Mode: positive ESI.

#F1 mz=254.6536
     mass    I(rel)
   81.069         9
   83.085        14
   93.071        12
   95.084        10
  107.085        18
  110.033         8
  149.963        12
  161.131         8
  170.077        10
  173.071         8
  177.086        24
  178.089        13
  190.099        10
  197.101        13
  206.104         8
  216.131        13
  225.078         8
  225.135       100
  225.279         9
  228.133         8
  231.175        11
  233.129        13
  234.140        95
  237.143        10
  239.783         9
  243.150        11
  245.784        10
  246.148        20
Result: No annotation. Observed at 6.9 min.

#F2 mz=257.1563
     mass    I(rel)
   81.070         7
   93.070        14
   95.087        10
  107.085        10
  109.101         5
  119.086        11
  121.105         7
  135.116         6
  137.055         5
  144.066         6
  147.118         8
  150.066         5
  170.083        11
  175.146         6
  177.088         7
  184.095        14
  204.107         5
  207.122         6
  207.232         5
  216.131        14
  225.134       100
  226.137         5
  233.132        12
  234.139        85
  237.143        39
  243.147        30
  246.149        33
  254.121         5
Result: Small ions: 119.086 C9H11+, 95.087 C7H11+, 93.070 C7H9+, 81.070 C6H9+. Observed at 6.9 min.

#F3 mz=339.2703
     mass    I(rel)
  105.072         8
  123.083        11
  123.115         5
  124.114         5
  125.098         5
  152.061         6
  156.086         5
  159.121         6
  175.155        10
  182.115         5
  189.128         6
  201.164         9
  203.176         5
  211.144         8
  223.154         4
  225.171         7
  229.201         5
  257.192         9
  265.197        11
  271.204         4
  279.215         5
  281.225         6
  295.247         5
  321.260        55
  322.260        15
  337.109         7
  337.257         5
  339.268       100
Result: Ion formula probably C24H35O+. A better scan would help confirm this. Observed at 6.9 min.
Fragment ions: 123.115 = C9H15+; 189.128 = C13H17O+; 201.164 = C15H21+; 257.192 = C18H25O+ loss of C6H10; 265.197 = C20H25+ loss of C4H10O; 271.204 = C19H27O+ loss of C5H8; 281.225 = C21H29+ loss of C3H6O; 321.260 = C24H33+ loss of H2O; 339.268 = C24H35O+ (precursor)

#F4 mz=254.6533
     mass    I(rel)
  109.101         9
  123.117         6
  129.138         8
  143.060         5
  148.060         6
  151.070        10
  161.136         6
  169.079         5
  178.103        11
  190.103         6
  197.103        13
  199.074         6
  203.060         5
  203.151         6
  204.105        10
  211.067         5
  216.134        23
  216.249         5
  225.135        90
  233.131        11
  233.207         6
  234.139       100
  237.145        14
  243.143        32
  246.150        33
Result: No confident match or formula. Observed at 6.9 min.

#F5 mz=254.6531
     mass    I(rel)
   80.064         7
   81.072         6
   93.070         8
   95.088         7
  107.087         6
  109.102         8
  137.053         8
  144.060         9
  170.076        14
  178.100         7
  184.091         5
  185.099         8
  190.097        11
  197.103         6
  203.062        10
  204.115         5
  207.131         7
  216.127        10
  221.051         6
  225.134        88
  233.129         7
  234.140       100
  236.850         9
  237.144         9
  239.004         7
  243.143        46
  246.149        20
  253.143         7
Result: No annotation. Observed at 7.0 min.

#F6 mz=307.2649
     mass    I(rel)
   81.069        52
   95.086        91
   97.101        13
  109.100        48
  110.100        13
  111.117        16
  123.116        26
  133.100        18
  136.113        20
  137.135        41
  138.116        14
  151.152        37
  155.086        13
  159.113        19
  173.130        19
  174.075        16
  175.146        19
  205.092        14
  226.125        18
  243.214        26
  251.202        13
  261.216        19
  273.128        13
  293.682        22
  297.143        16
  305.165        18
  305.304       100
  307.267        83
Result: Neutral losses: C4H8 to 251.202. Small ions: 111.117 C8H15+, 97.101 C7H13+, 95.086 C7H11+. Observed at 7.0 min.

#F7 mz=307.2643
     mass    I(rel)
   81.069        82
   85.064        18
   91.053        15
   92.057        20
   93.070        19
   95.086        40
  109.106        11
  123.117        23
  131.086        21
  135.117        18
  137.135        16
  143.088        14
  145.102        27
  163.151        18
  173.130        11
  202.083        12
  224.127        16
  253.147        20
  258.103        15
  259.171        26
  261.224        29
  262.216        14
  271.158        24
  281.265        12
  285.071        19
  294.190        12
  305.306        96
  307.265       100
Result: Ion formula probably C20H35O2+. Some main peaks are unassigned, so the spectrum may be mixed. Observed at 7.0 min.

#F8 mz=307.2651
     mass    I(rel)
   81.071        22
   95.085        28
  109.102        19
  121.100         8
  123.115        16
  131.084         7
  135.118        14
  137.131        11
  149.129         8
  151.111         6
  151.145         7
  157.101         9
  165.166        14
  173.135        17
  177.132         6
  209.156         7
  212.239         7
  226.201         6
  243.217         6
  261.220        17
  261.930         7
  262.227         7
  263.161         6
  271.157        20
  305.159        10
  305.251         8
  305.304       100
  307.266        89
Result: Ion formula probably C20H35O2+. Observed at 7.0 min.

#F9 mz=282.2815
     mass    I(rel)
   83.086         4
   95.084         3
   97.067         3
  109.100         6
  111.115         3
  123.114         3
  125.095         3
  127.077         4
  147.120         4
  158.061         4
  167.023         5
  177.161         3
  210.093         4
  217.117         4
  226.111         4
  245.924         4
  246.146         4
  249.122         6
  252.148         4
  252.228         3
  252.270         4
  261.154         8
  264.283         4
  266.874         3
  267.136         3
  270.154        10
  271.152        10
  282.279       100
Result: Ion formula probably C18H36NO+. A better scan would help confirm this. Observed at 7.0 min.

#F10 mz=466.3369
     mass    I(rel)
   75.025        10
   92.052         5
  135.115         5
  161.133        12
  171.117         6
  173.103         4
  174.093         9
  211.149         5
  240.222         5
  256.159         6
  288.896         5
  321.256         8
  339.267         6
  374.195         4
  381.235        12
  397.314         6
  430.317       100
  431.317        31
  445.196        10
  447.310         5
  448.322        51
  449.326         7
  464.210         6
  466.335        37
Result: Tentatively CSCCNC(=O)CCC(C)C1CCC2C3CCC4CC(O)CCC4(C)C3CC(O)C12C or a related isomer (C27H47NO3S, [M+H]+). Class: Steroids and steroid derivatives. Observed at 7.1 min.
Fragment ions: 75.025 = C3H7S+; 92.052 = C3H10NS+; 135.115 = C10H15+; 161.133 = C12H17+; 171.117 = C13H15+; 321.256 = C24H33+; 339.267 = C24H35O+; 397.314 = C24H45O2S+ loss of C3H3NO; 430.317 = C27H44NOS+ loss of 2 H2O; 448.322 = C27H46NO2S+ loss of H2O; 466.335 = C27H48NO3S+ (precursor)
Possible structures for C27H47NO3S [M+H]+ (probability): CSCCNC(=O)CCC(C)C1CCC2C3CCC4CC(O)CCC4(C)C3CC(O)C12C: 0.41; CSCCNC(=O)CCC(C)C1CCC2C3C(O)CC4CC(O)CCC4(C)C3CCC12C: 0.21; none of these: 0.38

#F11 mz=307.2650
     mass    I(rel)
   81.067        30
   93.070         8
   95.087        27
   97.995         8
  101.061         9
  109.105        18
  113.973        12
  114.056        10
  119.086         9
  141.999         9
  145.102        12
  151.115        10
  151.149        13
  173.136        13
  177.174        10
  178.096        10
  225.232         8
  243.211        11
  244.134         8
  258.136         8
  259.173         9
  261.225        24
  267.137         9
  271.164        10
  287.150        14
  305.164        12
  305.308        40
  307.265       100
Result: Ion formula probably C20H35O2+. A better scan would help confirm this. Some main peaks are unassigned, so the spectrum may be mixed. Observed at 7.1 min.

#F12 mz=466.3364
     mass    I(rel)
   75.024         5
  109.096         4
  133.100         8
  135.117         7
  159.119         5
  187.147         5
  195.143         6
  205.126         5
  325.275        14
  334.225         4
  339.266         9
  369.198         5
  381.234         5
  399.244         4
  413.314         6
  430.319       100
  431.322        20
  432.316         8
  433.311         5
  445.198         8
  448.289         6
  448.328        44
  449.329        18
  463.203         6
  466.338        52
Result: Ion formula C27H48NO3S+; adduct and structure open. Observed at 7.1 min.

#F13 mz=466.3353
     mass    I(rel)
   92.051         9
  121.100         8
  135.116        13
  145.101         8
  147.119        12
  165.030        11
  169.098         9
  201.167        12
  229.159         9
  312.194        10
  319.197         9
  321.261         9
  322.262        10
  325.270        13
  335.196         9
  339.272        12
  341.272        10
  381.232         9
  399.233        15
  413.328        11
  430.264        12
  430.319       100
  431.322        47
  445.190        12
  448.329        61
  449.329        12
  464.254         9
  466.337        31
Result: Ion formula C27H48NO3S+; adduct and structure open. A better scan would help confirm this. Observed at 7.1 min.

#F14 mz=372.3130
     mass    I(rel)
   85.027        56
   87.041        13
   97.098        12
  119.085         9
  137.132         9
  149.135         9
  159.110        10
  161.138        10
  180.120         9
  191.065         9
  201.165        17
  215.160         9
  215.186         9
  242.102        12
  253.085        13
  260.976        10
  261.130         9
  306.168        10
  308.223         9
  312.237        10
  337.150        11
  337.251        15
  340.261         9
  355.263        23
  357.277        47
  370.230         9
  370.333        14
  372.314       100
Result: Ion formula C21H42NO4+; adduct and structure open. A better scan would help confirm this. Observed at 7.1 min.

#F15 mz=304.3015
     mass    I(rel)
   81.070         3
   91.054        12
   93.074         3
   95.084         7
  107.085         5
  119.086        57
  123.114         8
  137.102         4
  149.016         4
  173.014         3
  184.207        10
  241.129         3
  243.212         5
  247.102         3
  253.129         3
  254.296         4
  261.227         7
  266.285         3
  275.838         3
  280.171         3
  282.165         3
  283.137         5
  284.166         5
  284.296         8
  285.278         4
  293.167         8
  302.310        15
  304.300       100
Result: [M]+ of C21H38N; probably Benzododecinium, CCCCCCCCCCCC[N+](C)(C)Cc1ccccc1 or a near isomer. A better scan would help confirm this. Observed at 7.2 min.
Fragment ions: 81.070 = C6H9+; 91.054 = C7H7+; 95.084 = C7H11+; 107.085 = C8H11+; 119.086 = C9H11+; 184.207 = C12H26N+; 266.285 = C18H36N+ loss of C3H2; 304.300 = C21H38N+ (precursor)
Possible structures (probability): Benzododecinium, CCCCCCCCCCCC[N+](C)(C)Cc1ccccc1 as [M]+: 0.42; N-benzyltetradecan-1-amine, CCCCCCCCCCCCCCNCc1ccccc1 as [M+H]+: 0.03; none of these: 0.55

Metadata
Source: Mus musculus
Acquired on: maXis
Preparation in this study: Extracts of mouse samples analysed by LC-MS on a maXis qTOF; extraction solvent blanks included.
Run details: model: MUP-uPA
Data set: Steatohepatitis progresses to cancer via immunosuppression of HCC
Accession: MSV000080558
